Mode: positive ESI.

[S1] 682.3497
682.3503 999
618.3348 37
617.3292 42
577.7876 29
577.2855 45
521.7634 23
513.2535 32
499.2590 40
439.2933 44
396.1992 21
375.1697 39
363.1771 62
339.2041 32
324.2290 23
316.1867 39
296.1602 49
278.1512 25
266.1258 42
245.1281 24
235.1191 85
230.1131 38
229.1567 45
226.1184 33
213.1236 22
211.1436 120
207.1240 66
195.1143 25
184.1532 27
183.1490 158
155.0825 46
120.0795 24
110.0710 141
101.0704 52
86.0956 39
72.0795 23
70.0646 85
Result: Precursor loses CH2O2 + H2O to 618.3348. Small ions: 101.0704 C4H9N2O+, 86.0956 C5H12N+, 70.0646 C4H8N+. Retention 5.0 min.

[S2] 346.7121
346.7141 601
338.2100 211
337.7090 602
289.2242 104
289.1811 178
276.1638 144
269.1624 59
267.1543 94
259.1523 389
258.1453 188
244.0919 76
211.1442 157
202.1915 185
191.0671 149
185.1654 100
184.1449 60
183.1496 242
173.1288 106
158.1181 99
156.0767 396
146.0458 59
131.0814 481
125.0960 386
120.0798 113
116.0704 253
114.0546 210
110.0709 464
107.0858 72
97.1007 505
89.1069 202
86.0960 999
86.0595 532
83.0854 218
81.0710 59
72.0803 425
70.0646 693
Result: Small ions: 86.0960 C5H12N+, 86.0595 C4H8NO+, 70.0646 C4H8N+. Retention 4.8 min.

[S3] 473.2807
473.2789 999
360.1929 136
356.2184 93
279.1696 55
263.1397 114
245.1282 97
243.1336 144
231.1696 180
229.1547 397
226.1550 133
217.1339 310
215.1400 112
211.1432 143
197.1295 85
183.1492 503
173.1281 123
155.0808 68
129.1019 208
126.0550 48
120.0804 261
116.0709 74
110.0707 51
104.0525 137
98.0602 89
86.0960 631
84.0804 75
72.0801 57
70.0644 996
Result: Small ions: 86.0960 C5H12N+, 84.0804 C5H10N+, 70.0644 C4H8N+. Retention 4.8 min.

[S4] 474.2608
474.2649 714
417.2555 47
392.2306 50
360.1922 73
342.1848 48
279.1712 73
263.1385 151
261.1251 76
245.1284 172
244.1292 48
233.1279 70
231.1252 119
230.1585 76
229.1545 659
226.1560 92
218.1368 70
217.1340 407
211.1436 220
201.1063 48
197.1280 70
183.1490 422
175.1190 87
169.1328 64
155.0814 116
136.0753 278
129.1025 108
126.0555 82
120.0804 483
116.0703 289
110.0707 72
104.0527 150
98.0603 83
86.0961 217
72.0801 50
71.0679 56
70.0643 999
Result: Small ions: 116.0703 C5H10NO2+, 86.0961 C5H12N+, 70.0643 C4H8N+. Retention 5.0 min.

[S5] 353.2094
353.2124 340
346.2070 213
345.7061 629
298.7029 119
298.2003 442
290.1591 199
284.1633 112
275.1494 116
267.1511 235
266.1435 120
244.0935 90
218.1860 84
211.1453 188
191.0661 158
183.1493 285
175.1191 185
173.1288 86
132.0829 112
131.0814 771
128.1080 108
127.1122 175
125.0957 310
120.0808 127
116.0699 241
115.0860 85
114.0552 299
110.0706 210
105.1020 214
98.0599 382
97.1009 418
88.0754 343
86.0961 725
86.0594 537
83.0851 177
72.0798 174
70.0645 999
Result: Small ions: 86.0961 C5H12N+, 86.0594 C4H8NO+, 70.0645 C4H8N+. Retention 4.8 min.

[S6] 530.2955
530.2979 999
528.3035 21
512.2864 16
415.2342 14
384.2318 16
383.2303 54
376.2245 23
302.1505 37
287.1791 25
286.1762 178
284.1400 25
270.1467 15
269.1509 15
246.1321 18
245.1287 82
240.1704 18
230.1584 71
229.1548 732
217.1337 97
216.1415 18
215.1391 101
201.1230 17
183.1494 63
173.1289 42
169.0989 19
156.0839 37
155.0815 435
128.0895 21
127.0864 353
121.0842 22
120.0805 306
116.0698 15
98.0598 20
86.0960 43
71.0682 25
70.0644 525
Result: Assigned ions: 229.1548 C11H21N2O3+, 70.0644 C4H8N+. Tentatively CCC(C)C(NC(=O)C1CCCN1C(=O)CNC(=O)C1CCCN1C(=O)C(N)Cc1ccccc1)C(=O)O or a related isomer (C27H39N5O6, [M+H]+). Class: Polypeptides. Estimated probability 0.53. Retention 4.8 min.
Chance of each structure for C27H39N5O6 [M+H]+: CCC(C)C(NC(=O)C1CCCN1C(=O)CNC(=O)C1CCCN1C(=O)C(N)Cc1ccccc1)C(=O)O: 0.40 | CC(C)CC(NC(=O)C1CCCN1C(=O)CNC(=O)C1CCCN1C(=O)C(N)Cc1ccccc1)C(=O)O (in silico): 0.04 | none of these: 0.56

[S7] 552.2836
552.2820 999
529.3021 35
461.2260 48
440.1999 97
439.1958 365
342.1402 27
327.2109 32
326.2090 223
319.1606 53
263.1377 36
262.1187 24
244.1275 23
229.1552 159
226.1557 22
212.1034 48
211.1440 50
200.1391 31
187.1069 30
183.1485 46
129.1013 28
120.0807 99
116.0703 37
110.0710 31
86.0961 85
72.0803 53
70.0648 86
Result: Small ions: 86.0961 C5H12N+, 72.0803 C4H10N+, 70.0648 C4H8N+. Retention 5.0 min.

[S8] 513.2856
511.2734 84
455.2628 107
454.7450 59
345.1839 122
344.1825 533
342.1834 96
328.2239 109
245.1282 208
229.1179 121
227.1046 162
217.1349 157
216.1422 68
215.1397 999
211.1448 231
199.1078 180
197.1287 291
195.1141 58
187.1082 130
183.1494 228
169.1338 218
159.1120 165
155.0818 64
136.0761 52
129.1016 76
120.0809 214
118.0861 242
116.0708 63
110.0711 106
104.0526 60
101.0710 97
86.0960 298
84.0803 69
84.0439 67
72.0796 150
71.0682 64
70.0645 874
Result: Small ions: 118.0861 C5H12NO2+, 86.0960 C5H12N+, 70.0645 C4H8N+. Retention 4.8 min.

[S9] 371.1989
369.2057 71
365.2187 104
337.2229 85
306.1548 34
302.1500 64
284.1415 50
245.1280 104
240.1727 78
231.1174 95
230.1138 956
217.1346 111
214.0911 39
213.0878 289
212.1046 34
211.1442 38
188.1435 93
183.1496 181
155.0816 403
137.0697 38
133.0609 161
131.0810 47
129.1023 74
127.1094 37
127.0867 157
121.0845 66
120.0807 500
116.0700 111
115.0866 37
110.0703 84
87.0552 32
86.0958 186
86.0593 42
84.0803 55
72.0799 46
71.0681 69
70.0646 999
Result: Small ions: 116.0700 C5H10NO2+, 86.0958 C5H12N+, 70.0646 C4H8N+. Retention 4.8 min.

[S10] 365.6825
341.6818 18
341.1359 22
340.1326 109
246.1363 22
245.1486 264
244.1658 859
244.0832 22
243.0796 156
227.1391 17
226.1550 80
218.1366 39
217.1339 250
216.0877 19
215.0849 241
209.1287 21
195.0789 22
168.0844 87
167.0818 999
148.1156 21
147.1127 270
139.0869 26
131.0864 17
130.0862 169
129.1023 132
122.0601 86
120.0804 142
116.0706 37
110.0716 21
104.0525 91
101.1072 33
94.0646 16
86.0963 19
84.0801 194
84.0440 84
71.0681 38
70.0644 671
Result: Small ions: 84.0801 C5H10N+, 84.0440 C4H6NO+, 70.0644 C4H8N+. Retention 5.0 min.

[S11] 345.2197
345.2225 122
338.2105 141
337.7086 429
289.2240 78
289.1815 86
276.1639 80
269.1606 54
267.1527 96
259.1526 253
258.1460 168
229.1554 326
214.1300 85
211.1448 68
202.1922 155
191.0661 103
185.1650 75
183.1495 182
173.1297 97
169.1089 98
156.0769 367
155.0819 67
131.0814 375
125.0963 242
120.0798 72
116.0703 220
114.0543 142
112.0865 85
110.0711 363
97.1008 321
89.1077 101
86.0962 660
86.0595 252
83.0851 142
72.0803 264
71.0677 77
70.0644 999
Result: Small ions: 97.1008 C7H13+, 86.0962 C5H12N+, 70.0644 C4H8N+. Retention 4.8 min.

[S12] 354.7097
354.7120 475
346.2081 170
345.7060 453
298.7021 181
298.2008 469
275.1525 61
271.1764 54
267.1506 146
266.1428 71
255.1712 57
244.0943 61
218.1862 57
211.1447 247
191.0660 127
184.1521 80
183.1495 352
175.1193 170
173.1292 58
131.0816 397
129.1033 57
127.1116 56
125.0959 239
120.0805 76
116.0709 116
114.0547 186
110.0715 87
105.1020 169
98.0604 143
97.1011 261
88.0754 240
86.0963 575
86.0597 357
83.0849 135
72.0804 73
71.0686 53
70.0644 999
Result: Small ions: 86.0963 C5H12N+, 86.0597 C4H8NO+, 70.0644 C4H8N+. Retention 4.8 min.

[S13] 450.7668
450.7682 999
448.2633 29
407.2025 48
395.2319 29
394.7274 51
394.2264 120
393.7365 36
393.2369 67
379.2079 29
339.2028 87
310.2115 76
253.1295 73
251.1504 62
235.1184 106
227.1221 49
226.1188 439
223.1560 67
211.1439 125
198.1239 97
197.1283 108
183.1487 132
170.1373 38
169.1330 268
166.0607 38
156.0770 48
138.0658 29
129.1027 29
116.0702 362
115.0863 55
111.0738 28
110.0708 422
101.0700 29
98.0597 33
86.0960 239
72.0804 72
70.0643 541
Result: Small ions: 116.0702 C5H10NO2+, 86.0960 C5H12N+, 70.0643 C4H8N+. Retention 4.9 min.

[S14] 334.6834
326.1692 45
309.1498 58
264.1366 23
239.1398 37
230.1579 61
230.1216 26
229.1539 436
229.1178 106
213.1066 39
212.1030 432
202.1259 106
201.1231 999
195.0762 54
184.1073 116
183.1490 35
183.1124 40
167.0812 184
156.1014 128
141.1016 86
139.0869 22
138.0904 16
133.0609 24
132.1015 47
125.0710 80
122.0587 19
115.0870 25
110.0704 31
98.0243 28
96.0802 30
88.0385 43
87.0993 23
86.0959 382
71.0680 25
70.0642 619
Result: Small ions: 86.0959 C5H12N+, 70.0642 C4H8N+. Retention 4.9 min.

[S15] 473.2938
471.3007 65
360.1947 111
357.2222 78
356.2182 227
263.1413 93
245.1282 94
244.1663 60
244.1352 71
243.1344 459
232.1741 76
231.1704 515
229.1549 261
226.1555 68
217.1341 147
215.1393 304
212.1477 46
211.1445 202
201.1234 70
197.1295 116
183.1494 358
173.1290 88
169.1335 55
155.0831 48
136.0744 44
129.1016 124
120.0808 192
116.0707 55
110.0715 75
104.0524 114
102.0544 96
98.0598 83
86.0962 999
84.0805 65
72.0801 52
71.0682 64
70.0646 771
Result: Fragments: 243.1344 C11H19N2O4+, 231.1704 C11H23N2O3+, 86.0962 C5H12N+, 70.0646 C4H8N+. Ion C22H41N4O7+, likely [M+H]+ of C22H40N4O7; structure open. Estimated probability 0.71. Retention 4.8 min.

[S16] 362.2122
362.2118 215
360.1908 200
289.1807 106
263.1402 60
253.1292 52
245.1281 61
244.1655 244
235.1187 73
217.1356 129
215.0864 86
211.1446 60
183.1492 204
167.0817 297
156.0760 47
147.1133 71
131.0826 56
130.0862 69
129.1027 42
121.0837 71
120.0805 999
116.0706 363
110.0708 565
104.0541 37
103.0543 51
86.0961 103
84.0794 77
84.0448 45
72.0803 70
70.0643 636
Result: Small ions: 116.0706 C5H10NO2+, 86.0961 C5H12N+, 70.0643 C4H8N+. Retention 5.0 min.

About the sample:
Species: Burkholderia
Mass spectrometer: impact
Sample: strain: Burkholderia multivorans ATCC 17616; extract: solid-phase extraction; medium: LB; time: 24 h
Study: Burkholderia trimethoprim LB
Keywords: Burkholderia, Trimethoprim
